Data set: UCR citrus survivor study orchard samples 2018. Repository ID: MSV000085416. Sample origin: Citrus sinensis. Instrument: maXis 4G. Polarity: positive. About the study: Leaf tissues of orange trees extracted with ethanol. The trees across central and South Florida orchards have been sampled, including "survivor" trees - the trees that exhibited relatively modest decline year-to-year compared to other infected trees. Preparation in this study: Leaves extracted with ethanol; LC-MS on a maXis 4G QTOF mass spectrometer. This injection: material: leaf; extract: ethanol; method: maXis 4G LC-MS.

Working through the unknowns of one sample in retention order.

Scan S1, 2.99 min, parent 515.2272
strong (>30%): 515.2284 [precursor] 513.2122 469.2267 203.1797 [C15H23+] 201.1642 [C15H21+] 161.0614
medium (5-30%): 495.1964 470.2268 411.2185 [C25H31O5+] 399.1793 [C23H27O6+] 259.0967 [C15H15O4+] 159.1168 [C12H15+] 145.1012 [C11H13+] 133.0498 [C5H9O4+]
Call: Tentative composition C28H35O9+. Confidence 0.87.

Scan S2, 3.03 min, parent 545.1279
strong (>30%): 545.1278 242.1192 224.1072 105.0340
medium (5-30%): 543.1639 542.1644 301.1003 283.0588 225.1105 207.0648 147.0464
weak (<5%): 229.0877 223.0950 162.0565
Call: Ion formula C24H26NaO13+; adduct and structure open. Another ion of the same compound would help confirm this. Much of the strong signal is not assigned to this ion.

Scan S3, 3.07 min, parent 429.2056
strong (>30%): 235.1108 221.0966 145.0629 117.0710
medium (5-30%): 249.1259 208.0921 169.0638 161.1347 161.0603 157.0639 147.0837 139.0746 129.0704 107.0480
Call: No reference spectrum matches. No formula scored well. By mass alone: 129.0704 C10H9+.

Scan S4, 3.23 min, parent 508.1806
strong (>30%): 260.1278 [C15H18NO3+] 242.1170 [C15H16NO2+]
medium (5-30%): 289.0542 [C11H13O9+] 281.0772 259.0982 243.1199 212.0714 [C13H10NO2+] 210.0904 [C14H12NO+]
weak (<5%): 299.0883 261.1287 251.0681 188.0722 130.0653 [C9H8N+] 86.0973 [C5H12N+]
Call: Ion C24H30NO11+, likely [M+H]+ of C24H29NO11; structure open. Confidence 0.87.

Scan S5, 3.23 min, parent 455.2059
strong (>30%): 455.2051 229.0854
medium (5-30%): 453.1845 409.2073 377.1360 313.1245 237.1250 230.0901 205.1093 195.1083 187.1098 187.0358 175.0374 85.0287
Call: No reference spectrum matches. No formula scored well. By mass alone: 85.0287 C4H5O2+.

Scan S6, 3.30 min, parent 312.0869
strong (>30%): 312.0872 [precursor] 297.0645 [C16H11NO5+•]
medium (5-30%): 298.0689 282.0406 [C15H8NO5+] 279.0571 269.0705 257.0815 [C15H13O4+] 255.1011 254.0420 240.0654 [C14H10NO3+] 211.0723 189.0568 177.0583 174.0538
Call: Ion C17H14NO5+, likely [M+H]+ of C17H13NO5; structure open. Confidence 0.74.
Chance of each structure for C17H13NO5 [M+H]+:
Furoparadine, COc1c(O)ccc2c(=O)c3c(O)cc4occc4c3n(C)c12 (12%)
other (88%)

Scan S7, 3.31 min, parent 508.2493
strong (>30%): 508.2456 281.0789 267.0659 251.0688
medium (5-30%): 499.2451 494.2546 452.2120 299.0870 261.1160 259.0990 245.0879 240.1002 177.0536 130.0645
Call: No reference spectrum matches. No formula scored well. By mass alone: 130.0645 C9H8N+. Possible markers: 130.0645 (indole methylene).

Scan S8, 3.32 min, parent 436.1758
strong (>30%): 436.1757 [precursor] 272.1275 [C16H18NO3+] 147.0444 [C9H7O2+]
medium (5-30%): 290.1401 [C16H20NO4+] 244.1364 230.1182 [C14H16NO2+] 216.1031 202.0870 [C12H12NO2+] 148.0472 119.0490 [C8H7O+]
weak (<5%): 273.1333 239.0968 222.0939 172.0738
Call: Ion C25H26NO6+, likely [M+H]+ of C25H25NO6; structure open. Confidence 0.79.
